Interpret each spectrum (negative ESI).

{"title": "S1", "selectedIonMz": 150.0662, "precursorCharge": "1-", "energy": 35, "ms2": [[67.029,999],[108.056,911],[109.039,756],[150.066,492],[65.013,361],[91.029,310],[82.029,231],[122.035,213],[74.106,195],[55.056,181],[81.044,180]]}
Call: Neutral losses: C2H2O to 108.056. By mass alone: 109.039 C5H5N2O-, 108.056 C5H6N3-, 91.029 C5H3N2-, 82.029 C4H4NO-, 81.044 C4H5N2-, 67.029 C3H3N2-. Retention time: 3.0 min.

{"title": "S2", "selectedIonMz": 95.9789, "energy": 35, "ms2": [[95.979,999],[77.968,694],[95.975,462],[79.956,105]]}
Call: Likely inorganic or metal-containing ion. Confidence 0.80. Retention time: 3.0 min.

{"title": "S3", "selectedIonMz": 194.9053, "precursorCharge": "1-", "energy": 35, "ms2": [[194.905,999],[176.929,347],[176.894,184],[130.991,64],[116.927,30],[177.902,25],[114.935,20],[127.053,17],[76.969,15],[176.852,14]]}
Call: Likely inorganic or metal-containing ion. Confidence 0.80. Retention time: 3.1 min.

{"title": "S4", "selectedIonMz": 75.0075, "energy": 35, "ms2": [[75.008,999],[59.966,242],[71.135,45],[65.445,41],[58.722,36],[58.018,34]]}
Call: Likely inorganic or metal-containing ion. A better scan would help confirm this. Confidence 0.78. Retention time: 3.1 min.

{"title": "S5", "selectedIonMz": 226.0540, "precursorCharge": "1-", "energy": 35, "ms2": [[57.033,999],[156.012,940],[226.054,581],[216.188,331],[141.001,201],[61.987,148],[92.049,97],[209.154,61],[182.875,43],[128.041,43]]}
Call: By mass alone: 92.049 C6H6N-, 57.033 C3H5O-. Retention time: 3.1 min.

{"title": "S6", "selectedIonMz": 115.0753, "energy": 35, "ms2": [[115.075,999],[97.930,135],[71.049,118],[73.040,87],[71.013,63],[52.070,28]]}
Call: By mass alone: 73.040 C2H5N2O-, 71.049 C4H7O-, 71.013 C3H3O2-. Retention time: 3.2 min.

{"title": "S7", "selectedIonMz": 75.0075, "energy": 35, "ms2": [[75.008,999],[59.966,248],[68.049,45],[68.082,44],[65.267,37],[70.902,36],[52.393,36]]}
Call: Likely inorganic or metal-containing ion. Confidence 0.65. Retention time: 3.3 min.

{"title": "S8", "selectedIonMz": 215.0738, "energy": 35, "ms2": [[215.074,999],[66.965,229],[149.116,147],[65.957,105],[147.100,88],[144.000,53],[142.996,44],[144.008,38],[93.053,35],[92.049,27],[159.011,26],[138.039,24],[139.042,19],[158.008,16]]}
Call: Unassigned. Retention time: 3.3 min.

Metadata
Mass spectrometer: Q Exactive
Preparation in this study: Particulate cells on PVDF filters extracted by mechanical and chemical disruption; ZIC-pHILIC column, polarity switching, Q Exactive HF-X Orbitrap, DDA, 60,000 resolution, m/z 60-900.
Material: standard mix of compounds in water
Run type: standard
Method: HILIC negative mode DDA
This injection: sample source: Standards; chromatography: HILIC; SeQuant ZIC- pHILIC (150 x 2.1mm,5um)
Title: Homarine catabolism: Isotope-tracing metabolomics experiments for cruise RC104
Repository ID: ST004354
